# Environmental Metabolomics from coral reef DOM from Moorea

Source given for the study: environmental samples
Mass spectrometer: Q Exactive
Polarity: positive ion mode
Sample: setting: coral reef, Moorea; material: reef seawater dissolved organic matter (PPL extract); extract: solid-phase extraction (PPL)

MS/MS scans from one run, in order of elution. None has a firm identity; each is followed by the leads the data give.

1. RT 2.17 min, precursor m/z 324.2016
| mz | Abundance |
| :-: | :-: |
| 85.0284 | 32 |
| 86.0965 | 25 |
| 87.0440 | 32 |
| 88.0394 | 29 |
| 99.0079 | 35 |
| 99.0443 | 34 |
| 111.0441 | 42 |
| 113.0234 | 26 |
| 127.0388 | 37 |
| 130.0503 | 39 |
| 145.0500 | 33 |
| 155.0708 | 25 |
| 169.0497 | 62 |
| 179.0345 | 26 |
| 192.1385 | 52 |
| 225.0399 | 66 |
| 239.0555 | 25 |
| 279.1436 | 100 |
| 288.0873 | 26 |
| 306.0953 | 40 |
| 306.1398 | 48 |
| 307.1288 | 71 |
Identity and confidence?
Neutral losses: C2H7N to 279.1436. By mass alone: 113.0234 C5H5O3+, 111.0441 C6H7O2+, 99.0443 C5H7O2+, 99.0079 C4H3O3+, 88.0394 C3H6NO2+, 87.0440 C4H7O2+, 86.0965 C5H12N+, 85.0284 C4H5O2+.

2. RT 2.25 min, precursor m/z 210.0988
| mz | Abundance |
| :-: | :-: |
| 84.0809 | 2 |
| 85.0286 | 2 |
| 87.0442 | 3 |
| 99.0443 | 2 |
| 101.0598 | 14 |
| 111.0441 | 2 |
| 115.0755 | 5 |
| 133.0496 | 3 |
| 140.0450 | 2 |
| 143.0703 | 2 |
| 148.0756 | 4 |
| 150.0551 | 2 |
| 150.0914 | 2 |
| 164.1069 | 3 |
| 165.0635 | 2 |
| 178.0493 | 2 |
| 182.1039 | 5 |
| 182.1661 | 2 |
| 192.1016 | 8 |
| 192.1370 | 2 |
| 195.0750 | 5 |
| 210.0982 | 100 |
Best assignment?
Likely formula C8H11N5O2 ([M+H]+, ion C8H12N5O2+).
Peak formulas, by exact mass: 210.0982: C8H12N5O2+ precursor | 195.0750: C7H9N5O2+• | 182.1039: C7H12N5O+ (loss of CO) | 178.0493: C7H6N4O2+• | 140.0450: C5H6N3O2+ (loss of C3H6N2) | 101.0598: C5H9O2+ | 99.0443: C5H7O2+ | 87.0442: C4H7O2+ | 85.0286: C4H5O2+ | 84.0809: C5H10N+
Possible structures for C8H11N5O2 [M+H]+ (probability): 8-hydroxy-6-imino-1,3,9-trimethylpurin-2-one, Cn1c(=N)c2nc(O)n(C)c2n(C)c1=O: 14% | none of these: 86%

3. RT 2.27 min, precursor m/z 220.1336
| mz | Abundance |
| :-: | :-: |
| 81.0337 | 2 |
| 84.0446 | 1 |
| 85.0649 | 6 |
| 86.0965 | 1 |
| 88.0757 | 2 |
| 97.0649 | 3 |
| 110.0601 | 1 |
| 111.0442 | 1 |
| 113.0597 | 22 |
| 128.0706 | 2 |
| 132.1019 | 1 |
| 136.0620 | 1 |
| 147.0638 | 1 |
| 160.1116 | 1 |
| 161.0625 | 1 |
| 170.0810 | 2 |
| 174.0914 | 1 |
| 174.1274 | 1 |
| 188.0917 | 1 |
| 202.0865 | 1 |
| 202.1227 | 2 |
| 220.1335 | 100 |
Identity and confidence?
Likely formula C13H17NO2 ([M+H]+, ion C13H18NO2+).
Peak formulas, by exact mass: 220.1335: C13H18NO2+ precursor | 202.1227: C13H16NO+ (loss of H2O) | 174.1274: C12H16N+ (loss of CH2O2) | 174.0914: C11H12NO+ (loss of C2H6O) | 160.1116: C11H14N+ (loss of C2H4O2) | 132.1019: C6H14NO2+ (loss of C7H4) | 128.0706: C6H10NO2+ (loss of C7H8) | 113.0597: C6H9O2+ | 111.0442: C6H7O2+ | 110.0601: C6H8NO+ | 97.0649: C6H9O+ | 88.0757: C4H10NO+ | 86.0965: C5H12N+ | 85.0649: C5H9O+ | 84.0446: C4H6NO+ | 81.0337: C5H5O+
Possible structures for C13H17NO2 [M+H]+ (probability): N-benzyl-5-oxohexanamide, CC(=O)CCCC(=O)NCc1ccccc1: 10% | N-(4-methylphenyl)-5-oxohexanamide, CC(=O)CCCC(=O)Nc1ccc(C)cc1: 6% | none of these: 84%

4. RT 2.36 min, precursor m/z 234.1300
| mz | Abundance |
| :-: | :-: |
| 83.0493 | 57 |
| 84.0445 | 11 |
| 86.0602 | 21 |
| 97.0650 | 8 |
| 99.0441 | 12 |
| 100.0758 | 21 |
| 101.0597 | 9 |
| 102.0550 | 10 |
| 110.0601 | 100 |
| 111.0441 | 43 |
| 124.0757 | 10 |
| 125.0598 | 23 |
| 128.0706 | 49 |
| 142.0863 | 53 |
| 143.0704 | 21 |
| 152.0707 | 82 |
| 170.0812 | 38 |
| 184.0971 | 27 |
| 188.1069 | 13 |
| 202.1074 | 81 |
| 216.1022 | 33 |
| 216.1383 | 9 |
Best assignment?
Not annotated.

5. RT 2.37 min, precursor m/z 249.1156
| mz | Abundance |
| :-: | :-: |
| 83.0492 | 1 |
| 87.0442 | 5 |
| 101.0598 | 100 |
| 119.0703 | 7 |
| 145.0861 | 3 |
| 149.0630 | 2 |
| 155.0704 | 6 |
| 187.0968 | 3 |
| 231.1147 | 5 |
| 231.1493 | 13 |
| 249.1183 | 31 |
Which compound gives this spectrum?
Tentative formulas, best first: C11H21O4S+ 0.74. If right, neutral C11H20O4S, [M+H]+. If C11H21O4S+: assigned ions: 155.0704 C8H11O3+, 119.0703 C5H11O3+, 101.0598 C5H9O2+, 87.0442 C4H7O2+.

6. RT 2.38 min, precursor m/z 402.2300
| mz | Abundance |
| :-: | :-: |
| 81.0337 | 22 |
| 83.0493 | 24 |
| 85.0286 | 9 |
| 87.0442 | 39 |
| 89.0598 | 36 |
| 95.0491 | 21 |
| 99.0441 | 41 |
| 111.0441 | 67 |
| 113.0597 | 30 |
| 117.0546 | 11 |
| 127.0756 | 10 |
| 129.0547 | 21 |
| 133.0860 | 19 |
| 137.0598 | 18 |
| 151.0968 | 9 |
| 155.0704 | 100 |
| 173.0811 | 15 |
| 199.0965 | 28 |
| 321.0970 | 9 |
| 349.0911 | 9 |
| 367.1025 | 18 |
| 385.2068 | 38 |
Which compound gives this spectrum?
Tentative formulas, best first: C20H36NO5S+ 0.56. If C20H36NO5S+: main product ions: 199.0965 C10H15O4+, 173.0811 C8H13O4+, 155.0704 C8H11O3+, 151.0968 C6H15O4+, 137.0598 C8H9O2+, 129.0547 C6H9O3+, 127.0756 C7H11O2+, 117.0546 C5H9O3+, 113.0597 C6H9O2+, 111.0441 C6H7O2+, 99.0441 C5H7O2+, 95.0491 C6H7O+, 87.0442 C4H7O2+, 85.0286 C4H5O2+, 83.0493 C5H7O+, 81.0337 C5H5O+.

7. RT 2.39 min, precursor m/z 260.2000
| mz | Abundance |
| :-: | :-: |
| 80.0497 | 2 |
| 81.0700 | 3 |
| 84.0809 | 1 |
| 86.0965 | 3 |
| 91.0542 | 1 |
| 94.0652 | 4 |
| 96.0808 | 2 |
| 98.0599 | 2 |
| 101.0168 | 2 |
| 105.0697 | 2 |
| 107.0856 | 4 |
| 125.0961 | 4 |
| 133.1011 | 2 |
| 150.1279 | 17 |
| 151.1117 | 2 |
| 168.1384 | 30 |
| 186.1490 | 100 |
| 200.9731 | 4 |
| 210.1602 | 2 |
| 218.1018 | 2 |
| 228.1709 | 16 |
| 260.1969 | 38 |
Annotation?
By mass alone: 168.1384 C10H18NO+, 150.1279 C10H16N+.

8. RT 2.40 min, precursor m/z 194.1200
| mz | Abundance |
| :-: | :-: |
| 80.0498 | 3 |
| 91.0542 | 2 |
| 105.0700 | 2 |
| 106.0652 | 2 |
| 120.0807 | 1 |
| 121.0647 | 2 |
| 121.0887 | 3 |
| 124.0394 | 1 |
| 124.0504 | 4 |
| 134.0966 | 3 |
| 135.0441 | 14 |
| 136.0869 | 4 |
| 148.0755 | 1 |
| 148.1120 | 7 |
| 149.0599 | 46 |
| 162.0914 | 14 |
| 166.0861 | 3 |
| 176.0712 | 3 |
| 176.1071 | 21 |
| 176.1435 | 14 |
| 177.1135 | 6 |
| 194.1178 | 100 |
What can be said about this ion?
Likely formula C11H15NO2 ([M+H]+, ion C11H16NO2+).
Peak formulas, by exact mass: 194.1178: C11H16NO2+ precursor | 176.1071: C11H14NO+ (loss of H2O) | 166.0861: C9H12NO2+ (loss of C2H4) | 162.0914: C10H12NO+ (loss of CH4O) | 149.0599: C9H9O2+ (loss of C2H7N) | 148.1120: C10H14N+ (loss of CH2O2) | 135.0441: C8H7O2+ (loss of C3H9N) | 134.0966: C9H12N+ (loss of C2H4O2) | 121.0647: C8H9O+ (loss of C3H7NO) | 106.0652: C7H8N+ (loss of C4H8O2) | 80.0498: C5H6N+

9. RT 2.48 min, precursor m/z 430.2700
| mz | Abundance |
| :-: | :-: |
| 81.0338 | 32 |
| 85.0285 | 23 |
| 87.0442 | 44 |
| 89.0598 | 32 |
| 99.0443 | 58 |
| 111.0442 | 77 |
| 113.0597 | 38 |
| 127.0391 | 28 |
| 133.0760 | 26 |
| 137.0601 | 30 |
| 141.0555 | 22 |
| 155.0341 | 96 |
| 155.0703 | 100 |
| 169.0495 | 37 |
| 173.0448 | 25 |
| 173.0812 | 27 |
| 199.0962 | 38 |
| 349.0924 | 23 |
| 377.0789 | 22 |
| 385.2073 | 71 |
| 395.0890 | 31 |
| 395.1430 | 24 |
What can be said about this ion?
By mass alone: 173.0812 C8H13O4+, 173.0448 C7H9O5+, 169.0495 C8H9O4+, 155.0703 C8H11O3+, 155.0341 C7H7O4+, 137.0601 C8H9O2+, 133.0760 C8H9N2+, 127.0391 C6H7O3+, 113.0597 C6H9O2+, 111.0442 C6H7O2+, 99.0443 C5H7O2+, 89.0598 C4H9O2+, 87.0442 C4H7O2+, 85.0285 C4H5O2+, 81.0338 C5H5O+.

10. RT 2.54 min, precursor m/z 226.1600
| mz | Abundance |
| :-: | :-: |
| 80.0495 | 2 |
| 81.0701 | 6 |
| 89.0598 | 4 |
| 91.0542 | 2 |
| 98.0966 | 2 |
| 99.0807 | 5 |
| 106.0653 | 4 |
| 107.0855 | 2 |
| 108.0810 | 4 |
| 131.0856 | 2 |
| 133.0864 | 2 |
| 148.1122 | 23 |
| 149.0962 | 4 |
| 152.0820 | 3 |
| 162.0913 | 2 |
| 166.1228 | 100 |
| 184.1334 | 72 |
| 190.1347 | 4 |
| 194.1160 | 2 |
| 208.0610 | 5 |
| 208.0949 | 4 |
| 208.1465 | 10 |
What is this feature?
Neutral losses: C6H6 to 148.1122. By mass alone: 148.1122 C10H14N+, 81.0701 C6H9+.

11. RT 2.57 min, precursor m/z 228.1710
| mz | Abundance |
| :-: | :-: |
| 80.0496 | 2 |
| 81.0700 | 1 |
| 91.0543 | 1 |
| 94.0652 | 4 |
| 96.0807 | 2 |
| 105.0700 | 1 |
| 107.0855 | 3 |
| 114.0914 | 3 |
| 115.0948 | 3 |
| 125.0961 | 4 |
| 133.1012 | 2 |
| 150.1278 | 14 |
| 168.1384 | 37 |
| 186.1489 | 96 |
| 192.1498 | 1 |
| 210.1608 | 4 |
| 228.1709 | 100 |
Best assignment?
Tentative composition C11H22N3O2+.
Peak formulas, by exact mass: 228.1709: C11H22N3O2+ precursor | 210.1608: C11H20N3O+ (loss of H2O) | 186.1489: C10H20NO2+ (loss of CH2N2) | 168.1384: C10H18NO+ (loss of CH4N2O) | 150.1278: C10H16N+ (loss of CH6N2O2)

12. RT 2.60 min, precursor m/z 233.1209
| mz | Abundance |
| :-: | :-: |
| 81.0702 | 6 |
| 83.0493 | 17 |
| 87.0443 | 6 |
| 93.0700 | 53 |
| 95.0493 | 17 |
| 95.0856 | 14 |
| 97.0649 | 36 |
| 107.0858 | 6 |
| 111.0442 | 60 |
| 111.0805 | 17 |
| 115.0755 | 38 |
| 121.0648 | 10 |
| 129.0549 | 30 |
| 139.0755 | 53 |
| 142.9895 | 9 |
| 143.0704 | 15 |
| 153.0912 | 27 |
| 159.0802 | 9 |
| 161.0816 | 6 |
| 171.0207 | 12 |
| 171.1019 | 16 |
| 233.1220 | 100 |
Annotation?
Tentative formulas, best first: C11H21O3S+ 0.69. If C11H21O3S+: main product ions: 171.1019 C9H15O3+, 153.0912 C9H13O2+, 143.0704 C7H11O3+, 139.0755 C8H11O2+, 129.0549 C6H9O3+, 121.0648 C8H9O+, 115.0755 C6H11O2+, 111.0805 C7H11O+, 111.0442 C6H7O2+, 107.0858 C8H11+, 97.0649 C6H9O+, 95.0856 C7H11+, 95.0493 C6H7O+, 93.0700 C7H9+, 87.0443 C4H7O2+, 83.0493 C5H7O+, 81.0702 C6H9+.

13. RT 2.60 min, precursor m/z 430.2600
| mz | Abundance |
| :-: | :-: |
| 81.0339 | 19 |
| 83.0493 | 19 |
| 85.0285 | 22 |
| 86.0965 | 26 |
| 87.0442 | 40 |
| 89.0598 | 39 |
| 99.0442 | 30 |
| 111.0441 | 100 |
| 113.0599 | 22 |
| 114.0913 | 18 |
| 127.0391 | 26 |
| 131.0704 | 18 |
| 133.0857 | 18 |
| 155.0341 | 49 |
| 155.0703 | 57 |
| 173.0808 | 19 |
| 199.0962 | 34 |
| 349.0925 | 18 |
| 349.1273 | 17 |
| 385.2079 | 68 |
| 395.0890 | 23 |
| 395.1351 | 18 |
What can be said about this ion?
By mass alone: 173.0808 C8H13O4+, 155.0703 C8H11O3+, 155.0341 C7H7O4+, 133.0857 C6H13O3+, 131.0704 C6H11O3+, 127.0391 C6H7O3+, 114.0913 C6H12NO+, 113.0599 C6H9O2+, 111.0441 C6H7O2+, 99.0442 C5H7O2+, 89.0598 C4H9O2+, 87.0442 C4H7O2+, 86.0965 C5H12N+, 85.0285 C4H5O2+, 83.0493 C5H7O+, 81.0339 C5H5O+.

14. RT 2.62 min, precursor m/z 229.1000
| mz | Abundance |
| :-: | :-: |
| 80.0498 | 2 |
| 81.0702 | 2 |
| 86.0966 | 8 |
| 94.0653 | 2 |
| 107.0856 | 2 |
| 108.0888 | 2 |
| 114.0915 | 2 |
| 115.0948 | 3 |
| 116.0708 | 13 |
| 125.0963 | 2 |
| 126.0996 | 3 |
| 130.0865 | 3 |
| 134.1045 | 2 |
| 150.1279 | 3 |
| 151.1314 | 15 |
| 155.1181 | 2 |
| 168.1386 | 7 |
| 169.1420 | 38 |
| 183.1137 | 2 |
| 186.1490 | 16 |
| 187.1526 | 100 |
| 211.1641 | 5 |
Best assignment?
By mass alone: 116.0708 C5H10NO2+, 86.0966 C5H12N+.

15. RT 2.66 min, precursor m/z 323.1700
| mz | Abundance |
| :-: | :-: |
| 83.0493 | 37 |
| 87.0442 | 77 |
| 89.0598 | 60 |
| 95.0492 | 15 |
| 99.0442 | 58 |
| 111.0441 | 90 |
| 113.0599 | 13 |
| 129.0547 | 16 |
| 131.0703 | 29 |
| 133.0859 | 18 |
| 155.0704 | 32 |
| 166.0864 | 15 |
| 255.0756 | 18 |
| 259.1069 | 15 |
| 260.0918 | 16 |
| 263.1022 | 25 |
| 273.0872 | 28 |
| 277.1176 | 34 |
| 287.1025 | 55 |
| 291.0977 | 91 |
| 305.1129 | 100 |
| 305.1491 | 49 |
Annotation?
By mass alone: 166.0864 C9H12NO2+, 133.0859 C6H13O3+, 131.0703 C6H11O3+, 129.0547 C6H9O3+, 113.0599 C6H9O2+, 111.0441 C6H7O2+, 99.0442 C5H7O2+, 95.0492 C6H7O+, 89.0598 C4H9O2+, 87.0442 C4H7O2+, 83.0493 C5H7O+.

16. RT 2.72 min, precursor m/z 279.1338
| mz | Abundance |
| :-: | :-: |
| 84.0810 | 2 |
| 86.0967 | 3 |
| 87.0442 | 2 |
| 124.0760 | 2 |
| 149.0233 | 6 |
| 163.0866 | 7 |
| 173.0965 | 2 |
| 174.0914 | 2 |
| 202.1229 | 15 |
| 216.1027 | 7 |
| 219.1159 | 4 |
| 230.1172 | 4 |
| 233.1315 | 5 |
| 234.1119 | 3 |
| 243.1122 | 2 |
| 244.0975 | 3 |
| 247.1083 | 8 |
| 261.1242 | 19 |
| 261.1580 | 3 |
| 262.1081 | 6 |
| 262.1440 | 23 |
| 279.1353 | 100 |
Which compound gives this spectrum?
Tentative composition C14H19N2O4+. This scan alone may not settle the call.
Peak formulas, by exact mass: 279.1353: C14H19N2O4+ precursor | 262.1081: C14H16NO4+ (loss of NH3) | 261.1242: C14H17N2O3+ (loss of H2O) | 247.1083: C13H15N2O3+ (loss of CH4O) | 244.0975: C14H14NO3+ (loss of H2O + NH3) | 243.1122: C14H15N2O2+ (loss of 2 H2O) | 234.1119: C13H16NO3+ (loss of CH3NO) | 216.1027: C13H14NO2+ (loss of CH5NO2) | 202.1229: C13H16NO+ (loss of CH3NO3) | 174.0914: C11H12NO+ | 173.0965: C12H13O+ | 163.0866: C9H11N2O+ | 149.0233: C8H5O3+ | 124.0760: C7H10NO+ | 87.0442: C4H7O2+ | 86.0967: C5H12N+ | 84.0810: C5H10N+

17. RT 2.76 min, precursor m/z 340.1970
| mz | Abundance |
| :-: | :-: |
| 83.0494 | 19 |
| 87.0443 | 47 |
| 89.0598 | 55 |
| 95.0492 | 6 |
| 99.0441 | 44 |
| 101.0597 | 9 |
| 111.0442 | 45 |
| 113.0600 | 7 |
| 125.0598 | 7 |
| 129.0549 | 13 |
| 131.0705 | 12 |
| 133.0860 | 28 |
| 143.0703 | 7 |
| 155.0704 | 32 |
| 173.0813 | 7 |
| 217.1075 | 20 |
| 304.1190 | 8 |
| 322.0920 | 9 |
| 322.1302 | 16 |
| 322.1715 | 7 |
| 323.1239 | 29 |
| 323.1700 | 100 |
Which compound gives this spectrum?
Likely formula C14H26O8 ([M+NH4]+, ion C14H30NO8+).
Peak formulas, by exact mass: 323.1700: C14H27O8+ (loss of NH3) | 173.0813: C8H13O4+ | 155.0704: C8H11O3+ | 143.0703: C7H11O3+ | 133.0860: C6H13O3+ | 131.0705: C6H11O3+ | 129.0549: C6H9O3+ | 125.0598: C7H9O2+ | 113.0600: C6H9O2+ | 111.0442: C6H7O2+ | 101.0597: C5H9O2+ | 99.0441: C5H7O2+ | 95.0492: C6H7O+ | 89.0598: C4H9O2+ | 87.0443: C4H7O2+ | 83.0494: C5H7O+

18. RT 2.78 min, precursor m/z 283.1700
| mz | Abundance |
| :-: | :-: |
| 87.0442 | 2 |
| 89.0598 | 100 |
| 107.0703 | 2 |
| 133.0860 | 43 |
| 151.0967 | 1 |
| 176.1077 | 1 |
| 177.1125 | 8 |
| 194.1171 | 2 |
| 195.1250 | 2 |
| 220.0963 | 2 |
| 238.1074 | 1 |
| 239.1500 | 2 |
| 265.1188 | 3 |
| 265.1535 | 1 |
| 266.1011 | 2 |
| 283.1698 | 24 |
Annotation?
By mass alone: 133.0860 C6H13O3+, 89.0598 C4H9O2+.

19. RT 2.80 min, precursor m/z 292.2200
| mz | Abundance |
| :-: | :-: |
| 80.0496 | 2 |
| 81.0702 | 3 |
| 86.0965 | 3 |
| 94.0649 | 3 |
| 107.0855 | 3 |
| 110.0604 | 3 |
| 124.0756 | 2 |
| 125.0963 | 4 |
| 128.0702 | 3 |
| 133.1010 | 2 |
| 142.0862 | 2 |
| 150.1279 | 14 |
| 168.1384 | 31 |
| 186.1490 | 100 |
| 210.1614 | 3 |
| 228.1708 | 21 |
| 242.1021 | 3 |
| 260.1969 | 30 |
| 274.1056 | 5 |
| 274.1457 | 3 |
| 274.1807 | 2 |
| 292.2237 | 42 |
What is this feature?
No annotation.

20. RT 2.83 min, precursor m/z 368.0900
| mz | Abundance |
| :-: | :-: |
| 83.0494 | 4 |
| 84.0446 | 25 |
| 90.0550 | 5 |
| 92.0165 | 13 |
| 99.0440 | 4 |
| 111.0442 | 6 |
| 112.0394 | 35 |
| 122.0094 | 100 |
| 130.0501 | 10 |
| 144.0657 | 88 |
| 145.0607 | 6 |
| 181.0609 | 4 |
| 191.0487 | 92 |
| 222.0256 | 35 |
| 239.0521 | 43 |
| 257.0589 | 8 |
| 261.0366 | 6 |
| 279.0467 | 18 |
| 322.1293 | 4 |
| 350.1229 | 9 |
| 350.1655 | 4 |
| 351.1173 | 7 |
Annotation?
By mass alone: 145.0607 C5H9N2O3+, 144.0657 C6H10NO3+, 130.0501 C5H8NO3+, 112.0394 C5H6NO2+, 111.0442 C6H7O2+, 84.0446 C4H6NO+.

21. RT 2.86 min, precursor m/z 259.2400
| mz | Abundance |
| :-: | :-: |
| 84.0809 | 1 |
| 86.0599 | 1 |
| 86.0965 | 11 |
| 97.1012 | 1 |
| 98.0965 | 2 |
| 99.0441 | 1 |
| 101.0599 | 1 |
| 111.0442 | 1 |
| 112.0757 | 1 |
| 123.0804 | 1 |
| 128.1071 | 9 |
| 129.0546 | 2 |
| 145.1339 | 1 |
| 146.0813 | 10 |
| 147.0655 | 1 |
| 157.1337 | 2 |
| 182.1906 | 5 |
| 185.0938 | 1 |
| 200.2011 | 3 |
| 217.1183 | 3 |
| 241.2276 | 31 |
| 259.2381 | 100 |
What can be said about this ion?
By mass alone: 157.1337 C8H17N2O+, 128.1071 C7H14NO+, 98.0965 C6H12N+, 86.0965 C5H12N+.

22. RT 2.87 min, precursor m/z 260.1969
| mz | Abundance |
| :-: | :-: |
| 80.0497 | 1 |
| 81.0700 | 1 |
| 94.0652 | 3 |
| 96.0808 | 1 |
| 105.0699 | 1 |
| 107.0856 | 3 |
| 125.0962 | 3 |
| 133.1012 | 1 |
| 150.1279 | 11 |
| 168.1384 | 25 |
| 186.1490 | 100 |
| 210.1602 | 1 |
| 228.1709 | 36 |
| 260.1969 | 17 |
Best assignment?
Tentative composition C12H26N3O3+.
Peak formulas, by exact mass: 260.1969: C12H26N3O3+ precursor | 228.1709: C11H22N3O2+ (loss of CH4O) | 186.1490: C10H20NO2+ (loss of C2H6N2O) | 168.1384: C10H18NO+ (loss of C2H8N2O2) | 150.1279: C10H16N+
